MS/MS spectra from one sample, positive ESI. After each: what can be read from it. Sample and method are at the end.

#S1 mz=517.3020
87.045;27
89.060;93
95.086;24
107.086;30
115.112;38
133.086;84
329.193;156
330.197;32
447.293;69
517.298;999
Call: Small ions: 115.112 C7H15O+, 107.086 C8H11+, 95.086 C7H11+, 89.060 C4H9O2+, 87.045 C4H7O2+. Formula: undetermined. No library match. tR 4.0 min.

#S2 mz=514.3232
85.029;999 [C4H5O2+]
89.060;207 [C4H9O2+]
97.029;225 [C5H5O2+]
99.044;85 [C5H7O2+]
109.029;90 [C6H5O2+]
127.039;410 [C6H7O3+]
131.070;254 [C6H11O3+]
133.086;181
145.049;745 [C6H9O4+]
163.060;144 [C6H11O5+]
Call: Best ion formula, uncertain: C23H48NO11+. Estimated probability 0.50. tR 4.0 min.

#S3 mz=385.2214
81.071;202 [C6H9+]
83.086;326 [C6H11+]
95.086;999 [C7H11+]
97.102;423 [C7H13+]
107.086;238 [C8H11+]
109.102;279 [C8H13+]
125.096;530 [C8H13O+]
189.112;387 [C9H17O4+]
227.127;273 [C12H19O4+]
385.222;704 [C20H33O7+ precursor]
Call: Best ion formula, uncertain: C20H33O7+. This ion alone may not settle the call. Estimated probability 0.72. tR 4.1 min.

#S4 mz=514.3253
85.029;999 [C4H5O2+]
89.060;309 [C4H9O2+]
91.039;78 [C3H7O3+]
97.029;237 [C5H5O2+]
99.044;103 [C5H7O2+]
109.029;87 [C6H5O2+]
127.039;395 [C6H7O3+]
133.086;203
145.050;649 [C6H9O4+]
163.060;152 [C6H11O5+]
Call: Best ion formula, uncertain: C23H48NO11+. Estimated probability 0.50. tR 4.1 min.

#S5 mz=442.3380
89.060;999 [C4H9O2+]
93.070;488 [C7H9+]
95.086;470 [C7H11+]
107.086;449 [C8H11+]
115.112;579 [C7H15O+]
133.086;560
163.112;480 [C11H15O+]
173.154;863 [C10H21O2+]
217.143;478 [C11H21O4+]
227.128;636 [C12H19O4+]
Call: Composition C21H48NO8+; not identified further. This scan alone may not settle the call. Estimated probability 0.94. tR 4.2 min.

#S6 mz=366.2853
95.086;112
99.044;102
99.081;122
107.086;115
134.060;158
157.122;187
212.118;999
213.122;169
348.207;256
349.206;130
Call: Best ion formula, uncertain: C18H40NO6+. This scan alone may not settle the call. tR 4.2 min.

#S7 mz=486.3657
89.060;999 [C4H9O2+]
95.086;413 [C7H11+]
107.086;445 [C8H11+]
115.112;536 [C7H15O+]
119.086;418 [C9H11+]
125.096;657 [C8H13O+]
133.086;799
133.101;469
173.154;728 [C10H21O2+]
227.127;944 [C12H19O4+]
Call: Best ion formula, uncertain: C23H52NO9+. This scan alone may not settle the call. Estimated probability 0.84. tR 4.2 min.

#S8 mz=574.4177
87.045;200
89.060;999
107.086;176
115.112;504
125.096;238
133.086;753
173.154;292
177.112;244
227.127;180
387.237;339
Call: Small ions: 173.154 C10H21O2+, 125.096 C8H13O+, 115.112 C7H15O+, 107.086 C8H11+, 89.060 C4H9O2+, 87.045 C4H7O2+. Formula: undetermined. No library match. tR 4.3 min.

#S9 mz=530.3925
89.060;999 [C4H9O2+]
95.050;297 [C6H7O+]
99.045;375 [C5H7O2+]
107.086;415 [C8H11+]
109.065;343 [C7H9O+]
115.112;390 [C7H15O+]
125.096;534 [C8H13O+]
133.086;711
143.107;319 [C8H15O2+]
173.154;396 [C10H21O2+]
Call: Best ion formula, uncertain: C25H56NO10+. Estimated probability 0.82. tR 4.3 min.

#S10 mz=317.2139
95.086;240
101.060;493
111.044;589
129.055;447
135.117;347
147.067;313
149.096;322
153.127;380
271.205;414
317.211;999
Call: Ranked ion formulas (unconfirmed): C17H33O3S+ (76% of fragment height). If C17H33O3S+: main product ions: 153.127 C10H17O+, 149.096 C10H13O+, 135.117 C10H15+, 129.055 C6H9O3+, 111.044 C6H7O2+, 101.060 C5H9O2+, 95.086 C7H11+. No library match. tR 4.3 min.

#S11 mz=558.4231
89.060;279 [C4H9O2+]
95.086;110 [C7H11+]
99.081;114 [C6H11O+]
107.086;135 [C8H11+]
115.076;181 [C6H11O2+]
117.091;999 [C6H13O2+]
125.096;185 [C8H13O+]
133.086;174
175.133;514 [C9H19O3+]
233.175;197 [C12H25O4+]
Call: Likely formula C27H56O10 ([M+NH4]+, ion C27H60NO10+). This scan alone may not settle the call. Estimated probability 0.89. tR 4.3 min.
Ranked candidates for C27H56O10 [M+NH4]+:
- PPG (9), CC(O)COC(C)COC(C)COC(C)COC(C)COC(C)COC(C)COC(C)COC(C)CO: 14%
- not listed: 86%

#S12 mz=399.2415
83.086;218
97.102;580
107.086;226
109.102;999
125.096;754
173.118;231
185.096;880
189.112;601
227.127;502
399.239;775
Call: Small ions: 173.118 C9H17O3+, 125.096 C8H13O+, 109.102 C8H13+, 107.086 C8H11+, 97.102 C7H13+, 83.086 C6H11+. Formula: undetermined. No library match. tR 4.4 min.

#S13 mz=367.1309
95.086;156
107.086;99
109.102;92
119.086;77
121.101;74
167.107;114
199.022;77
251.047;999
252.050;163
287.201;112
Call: Small ions: 121.101 C9H13+, 119.086 C9H11+, 109.102 C8H13+, 107.086 C8H11+, 95.086 C7H11+. Formula: undetermined. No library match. tR 4.4 min.

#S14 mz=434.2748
89.059;174 [C4H9O2+]
97.102;225 [C7H13+]
109.101;456 [C8H13+]
125.096;395 [C8H13O+]
189.112;392 [C9H17O4+]
227.128;999 [C12H19O4+]
229.143;356 [C12H21O4+]
245.138;363 [C12H21O5+]
399.238;888 [C21H35O7+ (loss of H2O + NH3)]
400.241;262
Call: Likely formula C21H36O8 ([M+NH4]+, ion C21H40NO8+). Estimated probability 0.98. tR 4.4 min.

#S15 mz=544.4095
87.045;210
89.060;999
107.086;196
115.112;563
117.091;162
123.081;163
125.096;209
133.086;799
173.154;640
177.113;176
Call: Small ions: 125.096 C8H13O+, 123.081 C8H11O+, 117.091 C6H13O2+, 115.112 C7H15O+, 107.086 C8H11+, 89.060 C4H9O2+, 87.045 C4H7O2+. Formula: undetermined. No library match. tR 4.5 min.

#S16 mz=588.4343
89.060;999 [C4H9O2+]
97.102;235 [C7H13+]
107.086;219 [C8H11+]
115.112;456 [C7H15O+]
125.096;353 [C8H13O+]
133.086;719
173.154;566 [C10H21O2+]
177.112;224 [C8H17O4+]
189.115;242 [C12H15NO+•]
227.127;431 [C12H19O4+]
Call: Best ion formula, uncertain: C28H62NO11+. This spectrum alone may not be enough to confirm it. Estimated probability 0.68. tR 4.5 min.

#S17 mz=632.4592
89.060;625 [C4H9O2+]
125.096;389 [C8H13O+]
133.086;432
139.075;496 [C8H11O2+]
167.070;350 [C9H11O3+]
173.154;322 [C10H21O2+]
189.112;421 [C9H17O4+]
227.128;999 [C12H19O4+]
411.200;385
415.233;420
Call: Likely formula C30H62O12 ([M+NH4]+, ion C30H66NO12+). This scan alone may not settle the call. Estimated probability 0.87. tR 4.5 min.

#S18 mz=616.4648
87.045;72 [C4H7O2+]
89.060;161 [C4H9O2+]
99.081;80 [C6H11O+]
115.076;189 [C6H11O2+]
117.091;999 [C6H13O2+]
125.096;79 [C8H13O+]
133.086;100
175.133;425 [C9H19O3+]
227.127;107 [C12H19O4+]
233.175;157 [C12H25O4+]
Call: [M+NH4]+ of C30H62O11; best candidate, uncertain: PPG (10), CC(O)COC(C)COC(C)COC(C)COC(C)COC(C)COC(C)COC(C)COC(C)COC(C)CO. Estimated probability 0.67. tR 4.6 min.
Ranked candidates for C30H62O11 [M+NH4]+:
- PPG (10), CC(O)COC(C)COC(C)COC(C)COC(C)COC(C)COC(C)COC(C)COC(C)COC(C)CO: 67%
- CC(O)COC(C)COC(C)COC(C)COC(C)COCC(C)OCC(C)OCC(C)OCC(C)OCC(C)O: 7%
- not listed: 26%

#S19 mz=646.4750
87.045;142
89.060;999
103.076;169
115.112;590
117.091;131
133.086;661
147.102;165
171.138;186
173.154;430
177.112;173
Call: Small ions: 147.102 C7H15O3+, 117.091 C6H13O2+, 115.112 C7H15O+, 103.076 C5H11O2+, 89.060 C4H9O2+, 87.045 C4H7O2+. Formula: undetermined. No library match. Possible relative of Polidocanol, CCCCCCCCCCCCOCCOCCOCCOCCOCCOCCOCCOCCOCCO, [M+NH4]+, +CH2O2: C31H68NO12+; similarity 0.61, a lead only. tR 4.7 min.

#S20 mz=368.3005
85.102;61 [C6H13+]
89.060;777 [C4H9O2+]
107.086;60 [C8H11+]
113.000;999
133.086;398
177.112;83 [C8H17O4+]
201.185;67 [C12H25O2+]
239.149;152 [C10H23O6+]
351.274;244 [C18H39O6+ (loss of NH3)]
352.278;65
Call: Likely formula C18H38O6 ([M+NH4]+, ion C18H42NO6+). Estimated probability 0.95. tR 4.8 min.
Ranked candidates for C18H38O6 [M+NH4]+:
- 3,6,9,12,15-Pentaoxatricosan-1-ol, CCCCCCCCOCCOCCOCCOCCOCCO: 36%
- not listed: 64%

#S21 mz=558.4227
89.060;999 [C4H9O2+]
95.086;202 [C7H11+]
97.102;363 [C7H13+]
107.086;208 [C8H11+]
115.112;360 [C7H15O+]
125.096;519 [C8H13O+]
133.086;556
173.154;542 [C10H21O2+]
189.112;430 [C9H17O4+]
227.128;504 [C12H19O4+]
Call: Likely formula C27H56O10 ([M+NH4]+, ion C27H60NO10+). Class: Organooxygen compounds. This scan alone may not settle the call. Estimated probability 0.84. tR 4.8 min.

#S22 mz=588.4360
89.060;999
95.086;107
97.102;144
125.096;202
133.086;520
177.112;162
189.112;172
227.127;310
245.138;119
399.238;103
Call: Small ions: 125.096 C8H13O+, 97.102 C7H13+, 95.086 C7H11+, 89.060 C4H9O2+. Formula: undetermined. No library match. tR 4.8 min.

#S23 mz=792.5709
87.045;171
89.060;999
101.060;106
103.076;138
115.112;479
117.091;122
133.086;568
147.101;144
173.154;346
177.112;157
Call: Small ions: 147.101 C7H15O3+, 117.091 C6H13O2+, 115.112 C7H15O+, 103.076 C5H11O2+, 101.060 C5H9O2+, 89.060 C4H9O2+, 87.045 C4H7O2+. Formula: undetermined. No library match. tR 4.9 min.

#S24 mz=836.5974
87.045;245 [C4H7O2+]
89.060;999
103.076;206 [C5H11O2+]
115.112;500 [C7H15O+]
117.091;145 [C6H13O2+]
133.086;700
147.102;161 [C7H15O3+]
171.138;617 [C10H19O2+]
173.154;318 [C10H21O2+]
177.112;166
Call: Best ion formula, uncertain: C46H82N3O10+. This ion alone may not settle the call. Estimated probability 0.52. tR 4.9 min.

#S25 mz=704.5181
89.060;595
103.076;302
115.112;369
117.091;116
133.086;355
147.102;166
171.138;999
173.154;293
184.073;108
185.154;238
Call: Small ions: 173.154 C10H21O2+, 147.102 C7H15O3+, 117.091 C6H13O2+, 115.112 C7H15O+, 103.076 C5H11O2+, 89.060 C4H9O2+. Formula: undetermined. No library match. tR 4.9 min.

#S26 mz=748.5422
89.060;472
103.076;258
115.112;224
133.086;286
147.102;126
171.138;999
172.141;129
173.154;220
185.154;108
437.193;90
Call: Small ions: 173.154 C10H21O2+, 147.102 C7H15O3+, 115.112 C7H15O+, 103.076 C5H11O2+, 89.060 C4H9O2+. Formula: undetermined. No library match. tR 4.9 min.

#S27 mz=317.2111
84.045;340
107.086;263 [C8H11+]
109.101;223 [C8H13+]
123.117;617 [C9H15+]
125.096;350 [C8H13O+]
147.117;369 [C11H15+]
255.211;250 [C19H27+ (loss of CH2O3)]
271.205;722 [C19H27O+ (loss of CH2O2)]
273.221;999 [C19H29O+ (loss of CO2)]
317.211;572 [C20H29O3+ precursor]
Call: Likely formula C20H28O3 ([M+H]+, ion C20H29O3+). Estimated probability 0.84. tR 4.9 min.

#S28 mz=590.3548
83.086;186 [C6H11+]
95.086;266 [C7H11+]
97.102;369 [C7H13+]
125.096;622 [C8H13O+]
137.060;311 [C8H9O2+]
189.112;661 [C9H17O4+]
213.112;180 [C11H17O4+]
227.128;999 [C12H19O4+]
385.221;370 [C20H33O7+]
555.316;226 [C29H47O10+ (loss of H2O + NH3)]
Call: Best ion formula, uncertain: C29H52NO11+. tR 4.9 min.

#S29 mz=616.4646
89.060;260 [C4H9O2+]
103.076;241 [C5H11O2+]
115.112;195 [C7H15O+]
133.086;127
147.102;114 [C7H15O3+]
171.138;999 [C10H19O2+]
172.141;139
173.154;183 [C10H21O2+]
189.112;74 [C9H17O4+]
227.128;118 [C12H19O4+]
Call: Likely formula C30H62O11 ([M+NH4]+, ion C30H66NO11+). This scan alone may not settle the call. Estimated probability 0.76. tR 5.0 min.
Ranked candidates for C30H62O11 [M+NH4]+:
- CCCCCCCCCCOCCOCCOCCOCCOCCOCCOCCOCCOCCOCCO: 25%
- not listed: 75%

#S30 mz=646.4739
85.102;177 [C6H13+]
87.045;106 [C4H7O2+]
89.060;999 [C4H9O2+]
117.091;78 [C6H13O2+]
125.096;72 [C8H13O+]
133.086;537
177.112;187 [C8H17O4+]
189.112;73 [C9H17O4+]
215.201;72 [C13H27O2+]
227.128;127 [C12H19O4+]
Call: Tentatively CCCCCCCCCOCCOCCOCCOCCOCCOCCOCCOCCOCCOCCOCCO or a related isomer (C31H64O12, [M+NH4]+). Estimated probability 0.51. tR 5.1 min.
Ranked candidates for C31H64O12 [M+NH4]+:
- CCCCCCCCCOCCOCCOCCOCCOCCOCCOCCOCCOCCOCCOCCO: 36%
- not listed: 64%

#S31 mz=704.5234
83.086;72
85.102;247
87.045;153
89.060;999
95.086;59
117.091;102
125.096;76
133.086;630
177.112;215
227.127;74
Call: Small ions: 125.096 C8H13O+, 117.091 C6H13O2+, 95.086 C7H11+, 89.060 C4H9O2+, 87.045 C4H7O2+, 85.102 C6H13+, 83.086 C6H11+. Formula: undetermined. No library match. tR 5.1 min.

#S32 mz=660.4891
85.102;220 [C6H13+]
87.045;94 [C4H7O2+]
89.060;999 [C4H9O2+]
90.063;43
117.091;79 [C6H13O2+]
133.086;563
177.112;184 [C8H17O4+]
221.138;40
229.216;60 [C14H29O2+]
273.242;39
Call: Tentatively CCCCCCCCCCOCCOCCOCCOCCOCCOCCOCCOCCOCCOCCOCCO or a related isomer (C32H66O12, [M+NH4]+). Class: Organooxygen compounds. Estimated probability 0.59. tR 5.2 min.
Ranked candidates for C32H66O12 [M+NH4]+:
- CCCCCCCCCCOCCOCCOCCOCCOCCOCCOCCOCCOCCOCCOCCO: 59%
- not listed: 41%

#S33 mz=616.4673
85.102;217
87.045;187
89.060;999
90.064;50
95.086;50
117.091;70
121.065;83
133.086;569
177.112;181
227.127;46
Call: Small ions: 121.065 C8H9O+, 117.091 C6H13O2+, 89.060 C4H9O2+, 87.045 C4H7O2+, 85.102 C6H13+. Formula: undetermined. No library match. tR 5.3 min.

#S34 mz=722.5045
85.102;191 [C6H13+]
87.045;248 [C4H7O2+]
89.060;999 [C4H9O2+]
121.065;141 [C8H9O+]
131.070;100 [C6H11O3+]
133.086;701
165.091;93 [C10H13O2+]
177.112;204 [C8H17O4+]
247.206;233 [C17H27O+]
291.231;298 [C19H31O2+]
Call: Tentatively CCCCCCCCCc1ccc(OCCOCCOCCOCCOCCOCCOCCOCCOCCOCCOCCO)cc1 or a related isomer (C37H68O12, [M+NH4]+). Class: Phenol ethers. Estimated probability 0.52. tR 5.4 min.
Ranked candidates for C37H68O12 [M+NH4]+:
- CCCCCCCCCc1ccc(OCCOCCOCCOCCOCCOCCOCCOCCOCCOCCOCCO)cc1: 37%
- CCCCCCC(C)(C)c1ccc(OCCOCCOCCOCCOCCOCCOCCOCCOCCOCCOCCO)cc1: 11%
- CCC(C)CCC(CC)c1ccc(OCCOCCOCCOCCOCCOCCOCCOCCOCCOCCOCCO)cc1: 6%
- not listed: 46%

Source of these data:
Listed for the study as a whole: Homo sapiens, environmental samples
MS platform: Orbitrap (Q-Exactive)
Preparation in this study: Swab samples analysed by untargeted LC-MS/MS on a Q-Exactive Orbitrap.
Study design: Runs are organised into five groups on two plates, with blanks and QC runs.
Material: swab
Accession: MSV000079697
